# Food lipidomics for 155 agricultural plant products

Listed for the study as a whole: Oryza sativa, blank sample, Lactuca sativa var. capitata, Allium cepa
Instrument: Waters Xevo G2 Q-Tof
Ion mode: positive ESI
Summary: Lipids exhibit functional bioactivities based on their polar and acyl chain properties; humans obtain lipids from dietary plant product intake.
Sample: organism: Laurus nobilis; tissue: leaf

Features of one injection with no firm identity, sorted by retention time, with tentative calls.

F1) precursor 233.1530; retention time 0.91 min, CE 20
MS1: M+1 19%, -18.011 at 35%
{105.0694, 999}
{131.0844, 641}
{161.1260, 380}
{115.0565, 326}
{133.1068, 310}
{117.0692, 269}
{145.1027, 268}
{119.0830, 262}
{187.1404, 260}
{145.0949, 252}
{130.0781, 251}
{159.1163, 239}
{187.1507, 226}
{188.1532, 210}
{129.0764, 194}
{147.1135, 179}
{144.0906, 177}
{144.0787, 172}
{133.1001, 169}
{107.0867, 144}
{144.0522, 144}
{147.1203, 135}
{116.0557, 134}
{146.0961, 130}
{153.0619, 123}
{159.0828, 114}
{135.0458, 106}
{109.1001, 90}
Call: Ion formula C15H21O2+; adduct and structure open. Much of the strong signal is not assigned to this ion.

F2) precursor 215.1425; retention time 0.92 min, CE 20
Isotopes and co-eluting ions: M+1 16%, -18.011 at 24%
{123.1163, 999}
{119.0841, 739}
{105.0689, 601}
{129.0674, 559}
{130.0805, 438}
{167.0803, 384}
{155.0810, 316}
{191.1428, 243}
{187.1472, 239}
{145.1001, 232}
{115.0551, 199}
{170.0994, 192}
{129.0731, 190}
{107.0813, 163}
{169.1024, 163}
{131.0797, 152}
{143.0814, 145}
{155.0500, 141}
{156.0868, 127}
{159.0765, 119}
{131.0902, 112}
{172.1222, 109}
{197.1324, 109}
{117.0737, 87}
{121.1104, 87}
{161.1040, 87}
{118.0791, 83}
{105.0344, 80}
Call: Ion formula C15H19O+; adduct and structure open.

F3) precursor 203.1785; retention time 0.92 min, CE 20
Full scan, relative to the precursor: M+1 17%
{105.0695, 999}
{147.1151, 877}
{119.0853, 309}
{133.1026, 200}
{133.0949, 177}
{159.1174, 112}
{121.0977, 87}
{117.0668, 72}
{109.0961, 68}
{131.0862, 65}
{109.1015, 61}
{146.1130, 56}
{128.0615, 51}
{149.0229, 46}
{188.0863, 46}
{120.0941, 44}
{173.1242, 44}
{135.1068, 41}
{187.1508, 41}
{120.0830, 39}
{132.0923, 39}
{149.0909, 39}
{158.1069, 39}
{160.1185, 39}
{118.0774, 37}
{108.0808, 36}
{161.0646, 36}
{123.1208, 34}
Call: Ion formula C15H23+; adduct and structure open. This scan alone may not settle the call. Confidence 0.95.
Fragment ions: 159.1174 = C12H15+; 131.0862 = C10H11+; 119.0853 = C9H11+; 109.1015 = C8H13+; 105.0695 = C8H9+

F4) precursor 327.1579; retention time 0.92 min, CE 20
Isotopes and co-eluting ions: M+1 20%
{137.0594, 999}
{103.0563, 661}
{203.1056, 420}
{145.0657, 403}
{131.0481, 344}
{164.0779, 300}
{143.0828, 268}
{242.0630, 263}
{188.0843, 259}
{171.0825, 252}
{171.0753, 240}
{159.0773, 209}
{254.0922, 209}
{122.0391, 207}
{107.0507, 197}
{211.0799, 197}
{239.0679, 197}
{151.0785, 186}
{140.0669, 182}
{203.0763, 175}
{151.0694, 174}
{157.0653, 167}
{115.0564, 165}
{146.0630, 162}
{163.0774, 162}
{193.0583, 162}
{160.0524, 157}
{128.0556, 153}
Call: Ion C20H23O4+, likely [M+H]+ of C20H22O4; structure open. Much of the strong signal is not assigned to this ion.

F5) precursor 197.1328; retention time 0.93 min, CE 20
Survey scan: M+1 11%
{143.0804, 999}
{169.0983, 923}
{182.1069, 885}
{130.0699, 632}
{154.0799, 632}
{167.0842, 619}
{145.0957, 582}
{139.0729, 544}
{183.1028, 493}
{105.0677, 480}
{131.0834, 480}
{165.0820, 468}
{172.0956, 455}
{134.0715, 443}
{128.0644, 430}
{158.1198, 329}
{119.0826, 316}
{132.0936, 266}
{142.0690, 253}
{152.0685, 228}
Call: Best ion formula, uncertain: C15H17+. This ion alone may not settle the call. Much of the strong signal is not assigned to this ion.

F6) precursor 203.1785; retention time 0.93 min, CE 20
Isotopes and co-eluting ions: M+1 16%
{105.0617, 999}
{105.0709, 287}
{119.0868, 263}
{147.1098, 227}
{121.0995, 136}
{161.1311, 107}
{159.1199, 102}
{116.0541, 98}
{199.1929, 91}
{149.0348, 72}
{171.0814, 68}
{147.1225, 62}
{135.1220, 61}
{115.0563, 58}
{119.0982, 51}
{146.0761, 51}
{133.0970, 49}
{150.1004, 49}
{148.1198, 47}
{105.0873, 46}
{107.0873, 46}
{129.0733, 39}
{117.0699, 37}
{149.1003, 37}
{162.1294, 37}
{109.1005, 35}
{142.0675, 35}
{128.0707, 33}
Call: Best ion formula, uncertain: C15H23+. Much of the strong signal is not assigned to this ion.

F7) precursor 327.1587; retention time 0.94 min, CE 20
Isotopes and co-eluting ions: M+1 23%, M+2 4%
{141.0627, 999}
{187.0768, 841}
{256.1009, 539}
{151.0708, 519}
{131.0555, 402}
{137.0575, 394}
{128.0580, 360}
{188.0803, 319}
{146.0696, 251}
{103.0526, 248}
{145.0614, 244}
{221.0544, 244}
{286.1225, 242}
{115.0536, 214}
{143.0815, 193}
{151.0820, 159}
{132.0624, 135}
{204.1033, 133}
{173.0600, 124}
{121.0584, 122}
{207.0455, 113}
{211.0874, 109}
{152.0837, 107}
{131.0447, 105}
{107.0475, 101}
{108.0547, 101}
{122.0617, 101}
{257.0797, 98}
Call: Best ion formula, uncertain: C20H23O4+. Much of the strong signal is not assigned to this ion.

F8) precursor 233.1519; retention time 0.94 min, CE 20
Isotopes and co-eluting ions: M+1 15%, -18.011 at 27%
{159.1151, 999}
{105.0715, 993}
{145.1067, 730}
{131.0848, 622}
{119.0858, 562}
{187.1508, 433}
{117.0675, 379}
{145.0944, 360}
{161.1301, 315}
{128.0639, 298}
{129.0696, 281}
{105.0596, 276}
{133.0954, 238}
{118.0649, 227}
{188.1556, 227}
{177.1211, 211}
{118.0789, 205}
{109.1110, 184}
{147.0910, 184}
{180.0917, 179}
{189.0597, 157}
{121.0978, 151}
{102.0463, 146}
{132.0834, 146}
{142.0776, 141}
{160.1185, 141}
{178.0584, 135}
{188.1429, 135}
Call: Ion formula C15H21O2+; adduct and structure open. Much of the strong signal is not assigned to this ion.

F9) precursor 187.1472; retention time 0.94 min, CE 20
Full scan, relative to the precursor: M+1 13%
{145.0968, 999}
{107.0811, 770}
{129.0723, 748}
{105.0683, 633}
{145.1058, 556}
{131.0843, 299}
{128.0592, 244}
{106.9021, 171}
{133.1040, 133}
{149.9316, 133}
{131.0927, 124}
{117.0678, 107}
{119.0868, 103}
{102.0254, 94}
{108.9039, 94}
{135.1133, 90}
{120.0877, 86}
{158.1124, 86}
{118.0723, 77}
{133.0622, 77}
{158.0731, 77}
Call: Ion formula C14H19+; adduct and structure open. Possibly formed in the source. Much of the strong signal is not assigned to this ion.

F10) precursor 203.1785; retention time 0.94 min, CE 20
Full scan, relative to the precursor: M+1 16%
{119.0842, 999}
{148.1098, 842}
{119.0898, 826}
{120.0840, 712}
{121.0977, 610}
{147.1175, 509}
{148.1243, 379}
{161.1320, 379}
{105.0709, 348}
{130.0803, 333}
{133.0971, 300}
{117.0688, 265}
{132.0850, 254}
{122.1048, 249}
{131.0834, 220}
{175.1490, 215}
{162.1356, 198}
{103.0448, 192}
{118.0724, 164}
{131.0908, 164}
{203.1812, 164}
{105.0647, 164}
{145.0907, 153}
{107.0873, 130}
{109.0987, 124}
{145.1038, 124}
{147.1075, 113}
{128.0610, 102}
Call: Ion formula C15H23+; adduct and structure open. Much of the strong signal is not assigned to this ion.

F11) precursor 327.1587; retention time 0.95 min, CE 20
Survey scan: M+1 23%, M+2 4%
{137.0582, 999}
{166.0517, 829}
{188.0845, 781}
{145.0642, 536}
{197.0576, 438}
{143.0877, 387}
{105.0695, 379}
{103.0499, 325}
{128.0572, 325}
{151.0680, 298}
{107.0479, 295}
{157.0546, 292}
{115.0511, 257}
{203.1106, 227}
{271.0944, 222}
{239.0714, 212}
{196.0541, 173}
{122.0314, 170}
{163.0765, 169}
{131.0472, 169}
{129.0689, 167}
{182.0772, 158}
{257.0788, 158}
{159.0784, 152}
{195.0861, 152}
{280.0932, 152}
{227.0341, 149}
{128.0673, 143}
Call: Ion C20H23O4+, likely [M+H]+ of C20H22O4; structure open. Much of the strong signal is not assigned to this ion.

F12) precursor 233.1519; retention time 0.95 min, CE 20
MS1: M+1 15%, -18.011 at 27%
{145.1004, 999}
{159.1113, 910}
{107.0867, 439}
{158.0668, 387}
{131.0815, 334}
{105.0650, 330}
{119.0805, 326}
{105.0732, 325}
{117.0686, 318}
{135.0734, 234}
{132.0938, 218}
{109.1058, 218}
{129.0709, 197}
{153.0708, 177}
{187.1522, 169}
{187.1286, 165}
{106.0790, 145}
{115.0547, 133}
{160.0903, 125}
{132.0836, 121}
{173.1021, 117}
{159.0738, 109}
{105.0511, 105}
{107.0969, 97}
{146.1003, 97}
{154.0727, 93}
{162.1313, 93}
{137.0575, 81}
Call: Ion formula C15H21O2+; adduct and structure open. Much of the strong signal is not assigned to this ion.

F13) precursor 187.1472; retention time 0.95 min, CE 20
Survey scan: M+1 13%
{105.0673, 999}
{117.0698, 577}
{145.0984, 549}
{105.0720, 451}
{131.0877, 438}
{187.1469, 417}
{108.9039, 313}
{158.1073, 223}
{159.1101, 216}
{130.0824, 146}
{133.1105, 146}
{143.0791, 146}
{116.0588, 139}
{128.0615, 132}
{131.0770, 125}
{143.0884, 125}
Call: Ion formula C14H19+; adduct and structure open. Possibly formed in the source. Much of the strong signal is not assigned to this ion.

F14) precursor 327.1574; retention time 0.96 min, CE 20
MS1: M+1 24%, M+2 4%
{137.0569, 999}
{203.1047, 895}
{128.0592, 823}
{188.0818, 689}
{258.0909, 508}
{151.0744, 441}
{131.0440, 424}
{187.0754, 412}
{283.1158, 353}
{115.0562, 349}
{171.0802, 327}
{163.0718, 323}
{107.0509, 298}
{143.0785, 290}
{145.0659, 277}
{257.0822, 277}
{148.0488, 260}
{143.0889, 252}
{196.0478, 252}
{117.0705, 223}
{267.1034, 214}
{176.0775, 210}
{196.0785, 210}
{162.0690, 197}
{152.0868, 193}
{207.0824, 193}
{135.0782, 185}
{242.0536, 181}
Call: Ion C20H23O4+, likely [M+H]+ of C20H22O4; structure open. Much of the strong signal is not assigned to this ion.

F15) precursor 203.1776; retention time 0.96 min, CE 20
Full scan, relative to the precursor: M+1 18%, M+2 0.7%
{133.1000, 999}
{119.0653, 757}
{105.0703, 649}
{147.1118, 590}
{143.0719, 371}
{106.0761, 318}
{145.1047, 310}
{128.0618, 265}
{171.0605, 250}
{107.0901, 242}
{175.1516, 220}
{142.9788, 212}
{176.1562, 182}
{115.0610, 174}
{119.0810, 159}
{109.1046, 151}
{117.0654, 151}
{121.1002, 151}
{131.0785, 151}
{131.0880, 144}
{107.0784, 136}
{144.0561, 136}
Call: Best ion formula, uncertain: C15H23+. Much of the strong signal is not assigned to this ion.
